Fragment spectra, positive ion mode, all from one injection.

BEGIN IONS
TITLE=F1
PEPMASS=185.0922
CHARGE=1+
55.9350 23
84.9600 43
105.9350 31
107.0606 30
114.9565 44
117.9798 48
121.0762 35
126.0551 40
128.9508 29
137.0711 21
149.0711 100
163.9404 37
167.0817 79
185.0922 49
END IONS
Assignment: The ion is C8H13N2O3+. Elutes at 81 s.

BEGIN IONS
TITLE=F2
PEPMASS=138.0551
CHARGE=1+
67.0547 30 C5H7+ loss of C2HNO2
70.9422 16
82.0654 59 C5H8N+ loss of C2O2
83.0493 43 C5H7O+ loss of C2HNO
94.0652 27 C6H8N+ loss of CO2
95.0492 38 C6H7O+ loss of HNCO
96.0444 17 C5H6NO+ loss of C2H2O
109.0761 19
110.0602 63 C6H8NO+ loss of CO
111.9684 63
120.0445 15 C7H6NO+ loss of H2O
121.0761 43
122.0601 33
138.0551 100 C7H8NO2+ precursor
END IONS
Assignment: The ion is C7H8NO2+. Confidence 0.99. Elutes at 82 s.

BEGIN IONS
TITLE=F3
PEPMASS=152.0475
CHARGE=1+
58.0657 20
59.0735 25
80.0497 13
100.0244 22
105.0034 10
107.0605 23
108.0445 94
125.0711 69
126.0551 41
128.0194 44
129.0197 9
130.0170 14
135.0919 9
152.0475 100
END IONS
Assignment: Best ion formula, uncertain: C6H11KNO+. Another ion of the same compound would help confirm this. Some main peaks are unassigned, so the spectrum may be mixed. Elutes at 82 s.

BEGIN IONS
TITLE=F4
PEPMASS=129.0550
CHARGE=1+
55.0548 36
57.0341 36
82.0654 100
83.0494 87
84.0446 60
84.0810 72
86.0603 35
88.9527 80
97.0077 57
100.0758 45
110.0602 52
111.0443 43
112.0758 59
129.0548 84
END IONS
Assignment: Mass differences fit H2O to 111.0443, CH2O2 to 83.0494, C2H2O3 to 55.0548. Fragments with one fitting formula: 111.0443 C6H7O2+, 84.0446 C4H6NO+, 83.0494 C5H7O+, 57.0341 C3H5O+. Possible markers: 84.0446 (glutamate or glutamine fragment). Elutes at 84 s.

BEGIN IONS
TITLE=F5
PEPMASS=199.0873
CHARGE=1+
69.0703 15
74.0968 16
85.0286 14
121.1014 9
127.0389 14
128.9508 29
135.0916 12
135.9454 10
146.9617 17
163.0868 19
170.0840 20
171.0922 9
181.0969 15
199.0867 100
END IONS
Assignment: Mass differences fit CO to 171.0922. Fragments with one fitting formula: 171.0922 C11H11N2+, 135.0916 C8H11N2+, 121.1014 C9H13+, 69.0703 C5H9+. Elutes at 85 s.

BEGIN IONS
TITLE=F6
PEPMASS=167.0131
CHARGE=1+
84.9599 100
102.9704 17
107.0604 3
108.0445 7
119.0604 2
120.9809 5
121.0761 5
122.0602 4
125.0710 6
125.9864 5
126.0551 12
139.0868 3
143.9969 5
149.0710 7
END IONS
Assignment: Likely calcium adduct ion: CaC5H7N2O2+. Confidence 0.65. Elutes at 85 s.

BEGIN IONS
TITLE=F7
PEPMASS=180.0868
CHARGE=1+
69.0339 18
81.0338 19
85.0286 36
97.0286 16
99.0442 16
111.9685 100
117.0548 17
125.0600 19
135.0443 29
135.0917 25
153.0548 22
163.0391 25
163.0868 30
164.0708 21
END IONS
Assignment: Best ion formula, uncertain: C6H14NO5+. Some main peaks are unassigned, so the spectrum may be mixed. Elutes at 90 s.

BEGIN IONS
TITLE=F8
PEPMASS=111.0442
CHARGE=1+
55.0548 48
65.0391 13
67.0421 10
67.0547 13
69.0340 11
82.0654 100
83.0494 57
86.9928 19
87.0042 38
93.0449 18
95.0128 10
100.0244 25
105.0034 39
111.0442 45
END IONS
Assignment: C6H7O2+; most likely C6H6O2 as [M+H]+. No structure assigned. Elutes at 91 s.

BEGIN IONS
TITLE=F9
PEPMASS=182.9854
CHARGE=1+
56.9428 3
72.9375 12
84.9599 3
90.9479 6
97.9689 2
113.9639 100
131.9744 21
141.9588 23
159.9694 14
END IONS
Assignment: Likely inorganic or metal-containing ion. Confidence 0.80. Elutes at 91 s.

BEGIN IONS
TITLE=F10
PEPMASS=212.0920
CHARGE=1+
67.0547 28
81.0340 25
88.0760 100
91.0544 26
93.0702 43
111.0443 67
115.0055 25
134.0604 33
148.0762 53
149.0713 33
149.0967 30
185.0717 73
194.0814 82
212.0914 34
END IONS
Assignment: Mass differences fit H2O to 194.0814, CH2O2 + H2O to 148.0762. Fragments with one fitting formula: 149.0967 C10H13O+, 111.0443 C6H7O2+, 93.0702 C7H9+, 91.0544 C7H7+, 88.0760 C4H10NO+, 81.0340 C5H5O+, 67.0547 C5H7+. Possible markers: 91.0544 (benzyl or tropylium). Elutes at 92 s.

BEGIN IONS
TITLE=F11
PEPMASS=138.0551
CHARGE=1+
67.0547 35 C5H7+ loss of C2HNO2
70.9422 18
82.0654 56 C5H8N+ loss of C2O2
83.0494 39 C5H7O+ loss of C2HNO
93.0700 18
94.0653 22 C6H8N+ loss of CO2
95.0492 34 C6H7O+ loss of HNCO
109.0761 29
110.0602 77 C6H8NO+ loss of CO
111.9685 78
120.0446 21 C7H6NO+ loss of H2O
121.0762 52
122.0601 37
138.0551 100 C7H8NO2+ precursor
END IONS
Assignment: The ion is C7H8NO2+. Confidence 0.99. Elutes at 93 s.

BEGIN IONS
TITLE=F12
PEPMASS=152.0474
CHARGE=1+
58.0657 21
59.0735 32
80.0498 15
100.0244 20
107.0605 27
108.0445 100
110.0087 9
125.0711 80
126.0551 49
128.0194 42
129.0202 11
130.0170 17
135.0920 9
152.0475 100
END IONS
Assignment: Best ion formula, uncertain: C6H11KNO+. Another ion of the same compound would help confirm this. Some main peaks are unassigned, so the spectrum may be mixed. Elutes at 95 s.

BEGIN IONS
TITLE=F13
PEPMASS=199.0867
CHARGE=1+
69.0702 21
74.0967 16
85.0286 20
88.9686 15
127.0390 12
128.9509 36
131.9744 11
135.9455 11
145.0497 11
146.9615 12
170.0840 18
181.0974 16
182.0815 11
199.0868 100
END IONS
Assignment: Fragments with one fitting formula: 69.0702 C5H9+. Elutes at 97 s.

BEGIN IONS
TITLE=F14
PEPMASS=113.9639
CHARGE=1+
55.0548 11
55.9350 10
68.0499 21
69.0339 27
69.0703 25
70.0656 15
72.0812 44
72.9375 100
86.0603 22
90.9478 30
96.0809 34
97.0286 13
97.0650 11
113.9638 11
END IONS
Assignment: Likely iron adduct ion: FeC2H4NO+. This scan alone may not settle the call. Confidence 0.95. Elutes at 98 s.

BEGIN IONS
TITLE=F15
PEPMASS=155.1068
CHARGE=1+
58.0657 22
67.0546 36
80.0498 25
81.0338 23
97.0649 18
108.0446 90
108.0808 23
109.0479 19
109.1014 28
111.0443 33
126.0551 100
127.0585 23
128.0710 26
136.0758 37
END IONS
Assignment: C9H15O2+; most likely C9H14O2 as [M+H]+. No structure assigned. Some main peaks are unassigned, so the spectrum may be mixed. Elutes at 99 s.

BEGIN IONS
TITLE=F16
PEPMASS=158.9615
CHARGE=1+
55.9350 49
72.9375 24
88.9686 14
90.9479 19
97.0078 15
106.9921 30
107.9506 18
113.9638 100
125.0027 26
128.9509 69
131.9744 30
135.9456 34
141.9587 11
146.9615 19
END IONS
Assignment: Likely inorganic or metal-containing ion. Confidence 0.80. Elutes at 100 s.

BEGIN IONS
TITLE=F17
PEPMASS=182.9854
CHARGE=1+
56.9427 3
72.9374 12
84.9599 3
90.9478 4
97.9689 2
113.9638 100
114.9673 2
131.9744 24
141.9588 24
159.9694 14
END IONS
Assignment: Likely inorganic or metal-containing ion. Confidence 0.80. Elutes at 102 s.

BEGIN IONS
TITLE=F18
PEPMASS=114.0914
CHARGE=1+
58.0656 4 C3H8N+ loss of C3H4O
68.0499 8 C4H6N+ loss of C2H6O
69.0339 11 C4H5O+ loss of C2H7N
69.0703 15 C5H9+ loss of CH3NO
70.0655 8 C4H8N+ loss of C2H4O
72.0811 17 C4H10N+ loss of C2H2O
72.9375 41
86.0603 10 C4H8NO+ loss of C2H4
90.9478 16
96.0444 7
96.0809 12 C6H10N+ loss of H2O
97.0285 5
97.0649 5 C6H9O+ loss of NH3
114.0915 100 C6H12NO+ precursor
END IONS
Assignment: C6H12NO+; most likely C6H11NO as [M+H]+. No structure assigned. Confidence 0.80. Elutes at 102 s.
Chance of each structure for C6H11NO [M+H]+: Caprolactam, OC1=NCCCCC1, p=13%; 3-iminohexan-2-one, CCCC(=N)C(C)=O, p=5%; other, p=82%

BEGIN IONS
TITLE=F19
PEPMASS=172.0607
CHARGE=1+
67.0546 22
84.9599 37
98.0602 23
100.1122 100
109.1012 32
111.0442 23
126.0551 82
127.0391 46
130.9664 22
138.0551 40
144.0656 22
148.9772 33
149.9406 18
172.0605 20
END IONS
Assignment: The ion is C7H10NO4+. This scan alone may not settle the call. Elutes at 102 s.

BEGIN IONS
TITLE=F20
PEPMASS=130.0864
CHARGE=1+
55.0548 20 C4H7+ loss of C2H5NO2
57.0340 21 C3H5O+ loss of C3H7NO
67.0547 20 C5H7+ loss of CH5NO2
83.0494 32 C5H7O+ loss of CH5NO
84.0446 42 C4H6NO+ loss of C2H6O
84.0811 62 C5H10N+ loss of CH2O2
85.0650 24 C5H9O+ loss of CH3NO
87.0043 39
88.9528 58
97.0077 49
107.9505 27
112.0759 45 C6H10NO+ loss of H2O
113.9639 23
130.0864 100 C6H12NO2+ precursor
END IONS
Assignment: C6H12NO2+; most likely C6H11NO2 as [M+H]+. No structure assigned. Confidence 0.82. Elutes at 104 s.

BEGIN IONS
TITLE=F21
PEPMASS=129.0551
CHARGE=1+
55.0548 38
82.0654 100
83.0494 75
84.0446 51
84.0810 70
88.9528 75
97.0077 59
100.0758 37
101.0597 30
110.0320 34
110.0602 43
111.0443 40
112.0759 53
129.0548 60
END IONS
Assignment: Mass differences fit H2O to 111.0443, CO to 101.0597, CH2O2 to 83.0494, C2H2O3 to 55.0548. Fragments with one fitting formula: 111.0443 C6H7O2+, 101.0597 C5H9O2+, 84.0446 C4H6NO+, 83.0494 C5H7O+, 55.0548 C4H7+. Possible markers: 84.0446 (glutamate or glutamine fragment). Elutes at 104 s.

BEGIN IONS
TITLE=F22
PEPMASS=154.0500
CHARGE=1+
58.0656 9
59.0735 8
67.0547 9 C5H7+ loss of C2HNO3
80.0497 22 C5H6N+ loss of C2H2O3
81.0338 15 C5H5O+ loss of C2H3NO2
107.0605 7
108.0445 100 C6H6NO+ loss of CH2O2
108.0808 13
109.0478 7
125.0711 23
126.0551 73 C6H8NO2+ loss of CO
127.0584 6
136.0759 21
154.0502 7 C7H8NO3+ precursor
END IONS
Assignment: C7H8NO3+; most likely C7H7NO3 as [M+H]+. No structure assigned. Confidence 0.81. Elutes at 105 s.

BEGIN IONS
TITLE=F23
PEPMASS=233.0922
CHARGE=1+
73.0288 28 C3H5O2+ loss of C9H8N2O
81.0339 52 C5H5O+ loss of C7H8N2O2
111.0441 21 C6H7O2+ loss of C6H6N2O
126.0551 17 C6H8NO2+ loss of C6H5NO
138.0551 21 C7H8NO2+ loss of C5H5NO
155.0706 29 C8H11O3+ loss of C4H2N2
160.0759 19 C10H10NO+ loss of C2H3NO2
173.0810 37
187.0869 17 C11H11N2O+ loss of CH2O2
188.0706 15 C11H10NO2+ loss of CH3NO
215.0816 45 C12H11N2O2+ loss of H2O
216.0657 19 C12H10NO3+ loss of NH3
217.1072 100
233.0925 49 C12H13N2O3+ precursor
END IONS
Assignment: The ion is C12H13N2O3+. Confidence 0.97. Elutes at 105 s.

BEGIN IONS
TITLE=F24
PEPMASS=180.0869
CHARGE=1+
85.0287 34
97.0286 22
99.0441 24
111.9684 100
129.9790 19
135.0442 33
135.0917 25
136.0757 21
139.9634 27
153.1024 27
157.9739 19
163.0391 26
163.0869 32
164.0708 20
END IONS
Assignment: Best ion formula, uncertain: C6H14NO5+. Some main peaks are unassigned, so the spectrum may be mixed. Elutes at 111 s.

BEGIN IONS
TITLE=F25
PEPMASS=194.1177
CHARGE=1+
58.0657 14 C3H8N+ loss of C8H8O2
81.0337 5 C5H5O+ loss of C6H11NO
89.0598 16
98.0602 7 C5H8NO+ loss of C6H8O
107.0856 4 C8H11+ loss of C3H5NO2
126.0553 4 C6H8NO2+ loss of C5H8
133.0861 8
135.0442 46 C8H7O2+ loss of C3H9N
148.0757 7 C9H10NO+ loss of C2H6O
149.0600 4 C9H9O2+ loss of C2H7N
170.9742 4
176.0705 4
177.1027 6
194.1177 100 C11H16NO2+ precursor
END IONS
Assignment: C11H16NO2+; most likely C11H15NO2 as [M+H]+. No structure assigned. Confidence 0.89. Elutes at 111 s.
Chance of each structure for C11H15NO2 [M+H]+: 4-methoxy-N-propylbenzamide, CCCNC(=O)c1ccc(OC)cc1, p=7%; N-ethyl-4-methoxy-N-methylbenzamide, CCN(C)C(=O)c1ccc(OC)cc1, p=7%; other, p=86%

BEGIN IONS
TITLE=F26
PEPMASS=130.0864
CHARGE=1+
57.0340 12 C3H5O+ loss of C3H7NO
67.0546 23 C5H7+ loss of CH5NO2
83.0493 20 C5H7O+ loss of CH5NO
84.0446 28 C4H6NO+ loss of C2H6O
84.0810 45 C5H10N+ loss of CH2O2
87.0042 15
88.0758 15 C4H10NO+ loss of C2H2O
88.9528 54
89.9399 13
97.0077 25
107.9504 18
112.0757 35 C6H10NO+ loss of H2O
113.9638 13
130.0864 100 C6H12NO2+ precursor
END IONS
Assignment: C6H12NO2+; most likely C6H11NO2 as [M+H]+. No structure assigned. Confidence 0.82. Elutes at 114 s.

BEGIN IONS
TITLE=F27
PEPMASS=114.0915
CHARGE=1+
68.0499 6 C4H6N+ loss of C2H6O
69.0339 9 C4H5O+ loss of C2H7N
69.0702 12 C5H9+ loss of CH3NO
70.0655 6 C4H8N+ loss of C2H4O
71.0295 5
72.0811 23 C4H10N+ loss of C2H2O
72.9375 38
86.0602 10 C4H8NO+ loss of C2H4
90.9477 11
96.0445 5
96.0809 15 C6H10N+ loss of H2O
97.0285 4
97.0649 5 C6H9O+ loss of NH3
114.0915 100 C6H12NO+ precursor
END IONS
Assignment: C6H12NO+; most likely C6H11NO as [M+H]+. No structure assigned. Confidence 0.80. Elutes at 114 s.
Chance of each structure for C6H11NO [M+H]+: Caprolactam, OC1=NCCCCC1, p=13%; 3-iminohexan-2-one, CCCC(=N)C(C)=O, p=5%; other, p=82%

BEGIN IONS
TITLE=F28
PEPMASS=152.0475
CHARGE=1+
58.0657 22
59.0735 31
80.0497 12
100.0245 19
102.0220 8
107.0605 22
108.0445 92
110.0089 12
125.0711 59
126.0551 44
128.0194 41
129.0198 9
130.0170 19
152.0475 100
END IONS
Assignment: Best ion formula, uncertain: C6H11KNO+. Another ion of the same compound would help confirm this. Some main peaks are unassigned, so the spectrum may be mixed. Elutes at 116 s.

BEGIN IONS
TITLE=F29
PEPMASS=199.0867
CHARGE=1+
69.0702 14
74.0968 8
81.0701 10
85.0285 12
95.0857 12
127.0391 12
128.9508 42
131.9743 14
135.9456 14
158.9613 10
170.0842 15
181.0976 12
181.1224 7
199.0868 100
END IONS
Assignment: Best ion formula, uncertain: C12H11N2O+. This scan alone may not settle the call. Elutes at 119 s.

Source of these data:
Mass spectrometer: Q Exactive
Method: no injection blank
Run type: blank
MassIVE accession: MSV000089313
